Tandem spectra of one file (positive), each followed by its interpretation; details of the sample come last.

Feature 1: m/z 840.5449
(335.258,100) "C21H35O3+"
(609.445,47)
(625.441,42)
(333.241,38) "C21H33O3+"
(349.238,29) "C21H33O4+"
(133.100,26)
(529.388,24) "C33H53O5+"
(261.220,23) "C18H29O+"
(259.205,22) "C18H27O+"
(109.101,22) "C8H13+"
Interpretation: Ion formula probably C45H78NO13+. (p = 0.57). Elutes at 9.3 min.

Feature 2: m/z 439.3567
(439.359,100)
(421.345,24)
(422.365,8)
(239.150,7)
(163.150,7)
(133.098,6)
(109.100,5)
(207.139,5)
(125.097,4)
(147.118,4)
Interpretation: Ion formula C30H47O2+; adduct and structure open. Elutes at 9.3 min.

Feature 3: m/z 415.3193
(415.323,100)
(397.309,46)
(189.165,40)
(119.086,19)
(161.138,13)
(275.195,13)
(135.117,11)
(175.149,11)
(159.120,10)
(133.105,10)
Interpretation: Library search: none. No confident formula. Losses from the precursor: H2O to 397.309. Low-mass fragments fit 135.117 C10H15+. Elutes at 9.4 min.

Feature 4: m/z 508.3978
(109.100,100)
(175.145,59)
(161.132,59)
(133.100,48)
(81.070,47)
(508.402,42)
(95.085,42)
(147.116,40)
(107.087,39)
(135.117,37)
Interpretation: Ion formula probably C30H54NO5+. Elutes at 9.4 min.

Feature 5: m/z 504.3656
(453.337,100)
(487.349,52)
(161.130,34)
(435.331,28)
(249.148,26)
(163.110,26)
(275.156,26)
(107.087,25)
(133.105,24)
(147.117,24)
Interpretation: Ion formula probably C30H50NO5+. Elutes at 9.4 min.

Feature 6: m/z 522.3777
(281.190,100) "C20H25O+"
(145.102,74)
(93.070,72) "C7H9+"
(81.070,69) "C6H9+"
(159.116,61) "C12H15+"
(95.087,48)
(105.069,47) "C8H9+"
(147.115,46) "C11H15+"
(107.086,43) "C8H11+"
(121.101,43)
Interpretation: Ion formula probably C30H52NO6+. (p = 0.85). Elutes at 9.4 min.

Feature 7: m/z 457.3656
(457.366,100) "C30H49O3+ (precursor)"
(439.355,61) "C30H47O2+ loss of H2O"
(421.345,21) "C30H45O+ loss of 2 H2O"
(109.101,15) "C8H13+"
(205.158,15) "C14H21O+"
(440.364,11) "C30H48O2+•"
(187.147,11) "C14H19+"
(191.181,10)
(422.350,10)
(149.131,10)
Interpretation: Likely formula C30H48O3 ([M+H]+, ion C30H49O3+). A better scan would help confirm this. (p = 0.81). Elutes at 9.5 min.

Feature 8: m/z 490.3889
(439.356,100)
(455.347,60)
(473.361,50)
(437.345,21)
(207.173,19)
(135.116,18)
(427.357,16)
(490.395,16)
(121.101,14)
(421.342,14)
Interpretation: Likely formula C30H48O4 ([M+NH4]+, ion C30H52NO4+). Elutes at 9.6 min.

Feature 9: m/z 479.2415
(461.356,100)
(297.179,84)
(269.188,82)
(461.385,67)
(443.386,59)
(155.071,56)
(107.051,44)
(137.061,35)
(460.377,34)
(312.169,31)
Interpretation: Ion formula probably C29H35O6+. Some main peaks are unassigned, so the spectrum may be mixed. Elutes at 9.6 min.

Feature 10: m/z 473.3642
(439.356,100)
(456.359,96) "C30H48O3+•"
(457.366,95)
(455.352,91) "C30H47O3+ loss of H2O"
(473.361,82) "C30H49O4+ (precursor)"
(161.131,32) "C12H17+"
(109.104,29)
(175.148,28) "C13H19+"
(173.132,25) "C13H17+"
(149.134,25)
Interpretation: Ion formula probably C30H49O4+. A better scan would help confirm this. (p = 0.86). Elutes at 9.6 min.

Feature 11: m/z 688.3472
(281.189,100) "C20H25O+"
(299.197,24) "C18H25N3O+•"
(282.193,11)
(239.179,11) "C18H23+"
(105.033,10) "C7H5O+"
(253.194,9) "C19H25+"
(197.133,7) "C15H17+"
(263.175,5) "C15H23N2O2+"
(211.144,4) "C11H19N2O2+"
(225.124,4)
Interpretation: Ion formula probably C41H46N5O5+. (p = 0.56). Elutes at 9.6 min.

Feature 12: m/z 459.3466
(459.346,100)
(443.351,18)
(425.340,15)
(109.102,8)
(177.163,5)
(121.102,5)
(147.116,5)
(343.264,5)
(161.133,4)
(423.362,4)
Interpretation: Ion formula probably C29H47O4+. Elutes at 9.7 min.

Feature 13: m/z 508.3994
(135.117,100) "C10H15+"
(95.086,52) "C7H11+"
(149.131,47)
(159.117,42) "C12H15+"
(175.148,38) "C13H19+"
(145.102,35) "C11H13+"
(133.099,34)
(173.136,34)
(227.178,33) "C17H23+"
(201.162,32) "C15H21+"
Interpretation: Ion formula probably C30H54NO5+. (p = 0.79). Elutes at 9.8 min.

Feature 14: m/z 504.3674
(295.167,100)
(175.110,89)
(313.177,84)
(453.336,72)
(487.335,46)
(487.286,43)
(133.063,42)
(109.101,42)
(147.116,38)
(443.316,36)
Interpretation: Ion formula probably C30H50NO5+. A better scan would help confirm this. Elutes at 9.8 min.

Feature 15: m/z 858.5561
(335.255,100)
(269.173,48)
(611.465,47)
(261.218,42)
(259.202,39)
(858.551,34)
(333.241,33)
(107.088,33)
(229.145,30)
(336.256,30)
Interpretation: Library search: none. No confident formula. Elutes at 9.8 min.

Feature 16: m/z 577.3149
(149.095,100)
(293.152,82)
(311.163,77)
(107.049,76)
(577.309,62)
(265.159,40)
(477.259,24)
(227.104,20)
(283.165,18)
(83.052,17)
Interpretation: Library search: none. Candidate ion formulas, none certain: C30H50NaO7S+ (score 0.17, explains 96%). Elutes at 9.8 min.

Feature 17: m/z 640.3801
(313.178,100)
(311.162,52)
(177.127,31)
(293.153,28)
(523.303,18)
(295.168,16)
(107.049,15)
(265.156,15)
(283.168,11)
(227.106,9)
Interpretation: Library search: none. Candidate ion formulas, none certain: C30H59NO11P+ (score 0.15, explains 100%). Low-mass fragments fit 107.049 C7H7O+. Elutes at 9.8 min.

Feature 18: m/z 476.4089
(459.346,100)
(423.360,60) "C30H47O+ loss of 2 H2O + NH3"
(441.369,58) "C30H49O2+ loss of H2O + NH3"
(247.205,57) "C17H27O+"
(229.194,26) "C17H25+"
(460.347,20)
(259.205,15) "C18H27O+"
(476.408,14) "C30H54NO3+ (precursor)"
(191.179,14) "C14H23+"
(343.297,12) "C24H39O+ loss of C6H15NO2"
Interpretation: Likely formula C30H50O3 ([M+NH4]+, ion C30H54NO3+). (p = 0.97). Elutes at 9.8 min.

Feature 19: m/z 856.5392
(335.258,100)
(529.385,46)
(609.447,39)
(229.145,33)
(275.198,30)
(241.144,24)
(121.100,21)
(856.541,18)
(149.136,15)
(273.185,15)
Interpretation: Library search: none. No confident formula. Elutes at 9.9 min.

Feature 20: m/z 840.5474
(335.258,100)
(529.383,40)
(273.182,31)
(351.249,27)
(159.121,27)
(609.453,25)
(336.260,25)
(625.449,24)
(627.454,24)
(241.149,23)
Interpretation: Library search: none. No confident formula. Elutes at 10.0 min.

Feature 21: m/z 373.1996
(313.180,100) "C20H25O3+ loss of C2H4O2"
(295.167,45) "C20H23O2+ loss of C2H6O3"
(217.123,39) "C14H17O2+ loss of C8H12O3"
(314.179,16)
(199.108,10)
(267.173,9) "C19H23O+ loss of C3H6O4"
(225.126,9) "C16H17O+ loss of C6H12O4"
(355.189,8) "C22H27O4+ loss of H2O"
(253.118,8)
(133.101,7)
Interpretation: Likely formula C22H28O5 ([M+H]+, ion C22H29O5+). (p = 0.82). Elutes at 10.0 min.

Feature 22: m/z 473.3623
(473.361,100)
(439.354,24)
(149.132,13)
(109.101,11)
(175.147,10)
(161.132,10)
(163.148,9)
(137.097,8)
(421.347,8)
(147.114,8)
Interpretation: Ion formula C30H49O4+; adduct and structure open. Elutes at 10.1 min.

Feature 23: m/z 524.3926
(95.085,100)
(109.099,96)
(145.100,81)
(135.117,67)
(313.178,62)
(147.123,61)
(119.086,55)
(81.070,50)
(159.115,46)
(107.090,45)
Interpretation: Ion formula probably C30H54NO6+. A better scan would help confirm this. Elutes at 10.1 min.

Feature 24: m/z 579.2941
(313.180,100) "C20H25O3+"
(189.091,39) "C12H13O2+"
(579.296,18) "C34H43O8+ (precursor)"
(295.167,17) "C20H23O2+"
(314.184,14)
(355.190,7) "C22H27O4+"
(267.169,6)
(225.126,5) "C16H17O+"
(249.164,5) "C19H21+"
(163.111,5) "C11H15O+"
Interpretation: Ion formula probably C34H43O8+. (p = 0.71). Elutes at 10.1 min.

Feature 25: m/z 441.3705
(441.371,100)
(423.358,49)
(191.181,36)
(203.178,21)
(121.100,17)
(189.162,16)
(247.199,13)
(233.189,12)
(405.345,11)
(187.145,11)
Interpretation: Ion formula C30H49O2+; adduct and structure open. Elutes at 10.1 min.

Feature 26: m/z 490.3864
(473.361,100) "C30H49O4+ loss of NH3"
(439.357,57)
(455.351,45) "C30H47O3+ loss of H2O + NH3"
(135.117,23) "C10H15+"
(421.347,22)
(175.146,21) "C13H19+"
(163.151,17)
(437.341,15) "C30H45O2+ loss of 2 H2O + NH3"
(215.182,15)
(107.085,14) "C8H11+"
Interpretation: Ion formula probably C30H52NO4+. (p = 0.81). Elutes at 10.1 min.

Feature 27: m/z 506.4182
(163.148,100) "C12H19+"
(471.382,94) "C31H51O3+ loss of H2O + NH3"
(201.165,81)
(109.101,69) "C8H13+"
(191.181,68)
(135.115,64)
(189.165,62)
(187.147,62) "C14H19+"
(437.372,62)
(325.288,57)
Interpretation: Ion formula probably C31H56NO4+. (p = 0.51). Elutes at 10.2 min.

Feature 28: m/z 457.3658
(439.357,100) "C30H47O2+ loss of H2O"
(457.367,99) "C30H49O3+ (precursor)"
(397.306,37)
(421.344,25) "C30H45O+ loss of 2 H2O"
(109.101,23) "C8H13+"
(440.358,21)
(205.195,20) "C15H25+"
(149.134,15)
(189.165,13)
(135.117,12) "C10H15+"
Interpretation: Likely formula C30H48O3 ([M+H]+, ion C30H49O3+). A better scan would help confirm this. (p = 0.73). Elutes at 10.3 min.

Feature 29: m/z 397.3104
(397.307,100) "C27H41O2+ (precursor)"
(161.131,34) "C12H17+"
(175.147,30) "C13H19+"
(149.132,23) "C11H17+"
(159.117,20) "C12H15+"
(147.116,18) "C11H15+"
(203.180,15) "C15H23+ loss of C12H18O2"
(191.178,11) "C14H23+"
(365.321,11)
(217.194,10) "C16H25+ loss of C11H16O2"
Interpretation: Ion formula probably C27H41O2+. (p = 0.86). Elutes at 10.4 min.

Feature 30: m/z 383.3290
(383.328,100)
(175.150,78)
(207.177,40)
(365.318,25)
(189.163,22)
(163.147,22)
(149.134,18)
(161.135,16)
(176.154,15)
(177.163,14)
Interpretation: Ion formula probably C27H43O+. A better scan would help confirm this. Elutes at 10.4 min.

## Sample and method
Source given for the study: eudicotyledons
Mass spectrometer: Maxis II q-TOF
Preparation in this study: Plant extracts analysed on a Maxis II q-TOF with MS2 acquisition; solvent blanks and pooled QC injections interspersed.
Project: Various plant parts
Keywords: Euphorbia, LC-MS
